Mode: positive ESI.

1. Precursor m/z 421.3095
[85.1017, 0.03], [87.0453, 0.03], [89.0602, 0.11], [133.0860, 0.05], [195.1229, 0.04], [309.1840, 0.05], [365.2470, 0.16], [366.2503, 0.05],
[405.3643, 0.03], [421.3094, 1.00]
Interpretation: Mass differences fit C4H8 to 365.2470. Low-mass fragments fit 133.0860 C6H13O3+, 89.0602 C4H9O2+, 85.1017 C6H13+. Possible markers: 133.0860 (polyethylene glycol unit), 89.0602 (polyethylene glycol unit). Eluted at 6.6 min.

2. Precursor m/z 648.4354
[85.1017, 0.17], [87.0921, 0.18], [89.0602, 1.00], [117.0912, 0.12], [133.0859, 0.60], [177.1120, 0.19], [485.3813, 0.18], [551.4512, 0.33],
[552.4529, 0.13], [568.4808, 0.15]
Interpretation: Mass differences fit SO3 to 568.4808. Low-mass fragments fit 133.0859 C6H13O3+, 117.0912 C6H13O2+, 89.0602 C4H9O2+, 87.0921 C4H11N2+, 85.1017 C6H13+. Possible markers: 133.0859 (polyethylene glycol unit), 89.0602 (polyethylene glycol unit). Eluted at 6.6 min.

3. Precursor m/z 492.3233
[251.0463, 0.43] "C12H12O4P+", [252.0497, 0.07], [307.1088, 0.61] "C16H20O4P+", [308.1122, 0.13], [363.1713, 1.00] "C20H28O4P+", [364.1747, 0.28], [419.2339, 0.45] "C24H36O4P+ (loss of C4H11N)", [420.2375, 0.13],
[475.2966, 0.18] "C28H44O4P+ (loss of NH3)", [476.2997, 0.07]
Interpretation: Tentatively bis(2,4-ditert-butylphenyl) hydrogen phosphate, CC(C)(C)c1ccc(OP(=O)(O)Oc2ccc(C(C)(C)C)cc2C(C)(C)C)c(C(C)(C)C)c1 (C28H43O4P, [M+NH4]+). (p = 0.64). Eluted at 6.6 min.
Ranked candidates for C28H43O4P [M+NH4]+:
  0.64 bis(2,4-ditert-butylphenyl) hydrogen phosphate, CC(C)(C)c1ccc(OP(=O)(O)Oc2ccc(C(C)(C)C)cc2C(C)(C)C)c(C(C)(C)C)c1
  0.04 bis(2,6-ditert-butylphenyl) hydrogen phosphate, CC(C)(C)c1cccc(C(C)(C)C)c1OP(=O)(O)Oc1c(C(C)(C)C)cccc1C(C)(C)C
  0.03 bis(3,5-ditert-butylphenyl) hydrogen phosphate, CC(C)(C)c1cc(OP(=O)(O)Oc2cc(C(C)(C)C)cc(C(C)(C)C)c2)cc(C(C)(C)C)c1
  0.29 other

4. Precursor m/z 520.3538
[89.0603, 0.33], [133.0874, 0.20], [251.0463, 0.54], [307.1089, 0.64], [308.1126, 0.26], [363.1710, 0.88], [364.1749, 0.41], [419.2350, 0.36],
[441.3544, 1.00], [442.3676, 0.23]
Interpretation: Tentative composition C30H51NO4P+. Eluted at 6.6 min.

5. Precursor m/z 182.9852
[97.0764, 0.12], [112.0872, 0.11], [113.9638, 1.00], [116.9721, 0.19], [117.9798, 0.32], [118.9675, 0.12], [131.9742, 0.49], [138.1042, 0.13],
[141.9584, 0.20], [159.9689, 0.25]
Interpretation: Likely inorganic or metal-containing ion. (p = 0.80). Eluted at 6.6 min.

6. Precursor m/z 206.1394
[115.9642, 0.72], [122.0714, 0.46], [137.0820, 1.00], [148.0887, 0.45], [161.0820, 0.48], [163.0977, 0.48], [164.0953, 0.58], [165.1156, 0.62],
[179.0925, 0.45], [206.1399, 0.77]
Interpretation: Tentative composition C10H16N5+. Eluted at 6.8 min.

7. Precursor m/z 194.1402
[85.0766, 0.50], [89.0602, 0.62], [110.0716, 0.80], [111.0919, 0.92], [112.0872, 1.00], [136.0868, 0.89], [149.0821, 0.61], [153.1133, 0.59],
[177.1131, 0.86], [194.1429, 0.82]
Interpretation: Mass differences fit NH3 to 177.1131, C2H7N to 149.0821. Low-mass fragments fit 153.1133 C7H13N4+, 136.0868 C7H10N3+, 112.0872 C5H10N3+, 111.0919 C6H11N2+, 89.0602 C4H9O2+, 85.0766 C4H9N2+. Possible markers: 89.0602 (polyethylene glycol unit). Eluted at 6.8 min.

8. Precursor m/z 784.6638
[85.1017, 1.00] "C6H13+", [87.0453, 0.23], [89.0602, 0.52], [117.0912, 0.63] "C6H13O2+", [133.0861, 0.34], [227.1279, 0.37] "C12H19O4+", [227.2401, 0.30], [285.2835, 0.29],
[309.2791, 0.51] "C20H37O2+", [483.3778, 0.22]
Interpretation: Tentative composition C46H90NO8+. Eluted at 6.9 min.

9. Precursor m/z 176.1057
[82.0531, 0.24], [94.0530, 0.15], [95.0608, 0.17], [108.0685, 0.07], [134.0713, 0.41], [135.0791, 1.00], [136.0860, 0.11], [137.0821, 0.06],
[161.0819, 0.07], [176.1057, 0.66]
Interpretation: Low-mass fragments fit 134.0713 C7H8N3+. Eluted at 7.0 min.

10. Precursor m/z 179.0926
[95.0607, 0.23] "C5H7N2+ (loss of C3H4N2O)", [110.0715, 0.15] "C5H8N3+ (loss of C3H3NO)", [112.0872, 0.11] "C5H10N3+ (loss of C3HNO)", [116.9720, 0.15], [136.0868, 0.15] "C7H10N3+ (loss of HNCO)", [137.0820, 1.00] "C6H9N4+ (loss of C2H2O)", [138.1022, 0.15], [139.0613, 0.15] "C5H7N4O+ (loss of C3H4)",
[139.0977, 0.10], [179.0926, 0.23] "C8H11N4O+ precursor"
Interpretation: C8H11N4O+; most likely C8H10N4O as [M+H]+. No structure assigned. (p = 0.84). Eluted at 7.0 min.

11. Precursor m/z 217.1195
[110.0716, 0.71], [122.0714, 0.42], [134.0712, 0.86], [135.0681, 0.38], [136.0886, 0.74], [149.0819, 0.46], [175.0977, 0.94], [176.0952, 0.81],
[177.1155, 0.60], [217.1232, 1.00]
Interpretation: Low-mass fragments fit 134.0712 C7H8N3+, 122.0714 C6H8N3+, 110.0716 C5H8N3+. Possible markers: 110.0716 (histidine immonium). Eluted at 7.2 min.

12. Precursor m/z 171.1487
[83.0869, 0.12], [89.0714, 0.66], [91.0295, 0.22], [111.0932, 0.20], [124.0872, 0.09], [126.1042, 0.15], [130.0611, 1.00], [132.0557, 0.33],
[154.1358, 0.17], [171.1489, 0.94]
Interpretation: Tentative composition C9H19N2O+. This spectrum alone may not be enough to confirm it. Eluted at 7.2 min.

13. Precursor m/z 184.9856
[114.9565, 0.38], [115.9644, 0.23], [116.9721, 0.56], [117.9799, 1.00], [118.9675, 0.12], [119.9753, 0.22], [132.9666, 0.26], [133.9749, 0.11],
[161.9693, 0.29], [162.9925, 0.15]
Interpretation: Likely inorganic or metal-containing ion. (p = 0.80). Eluted at 7.3 min.

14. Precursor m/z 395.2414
[90.9778, 0.06], [133.0866, 0.03] "C6H13O3+", [158.9651, 0.04], [189.0072, 0.04], [206.1199, 0.09], [303.2315, 0.05] "C20H31O2+ (loss of H5NaO4)", [331.1804, 0.07], [349.2342, 0.37] "C19H34NaO4+ (loss of CH2O2)",
[350.2413, 0.08], [395.2402, 1.00] "C20H36NaO6+ precursor"
Interpretation: Tentative composition C20H36NaO6+. (p = 0.66). Eluted at 7.3 min.

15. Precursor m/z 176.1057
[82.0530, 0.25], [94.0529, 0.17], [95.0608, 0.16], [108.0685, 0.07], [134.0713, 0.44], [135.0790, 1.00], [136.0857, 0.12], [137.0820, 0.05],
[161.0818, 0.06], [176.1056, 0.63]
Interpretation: Low-mass fragments fit 134.0713 C7H8N3+. Eluted at 7.3 min.

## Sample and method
Source given for the study: environmental samples
Acquired on: Q Exactive
Study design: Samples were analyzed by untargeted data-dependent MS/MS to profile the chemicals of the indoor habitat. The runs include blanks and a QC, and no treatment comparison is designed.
Material: surface swab
Extract: 50% ethanol swab
Setting: roommates apartment
Title: MS Human Habitat Group 4
Keywords: Room, floor, furniture, environment
MassIVE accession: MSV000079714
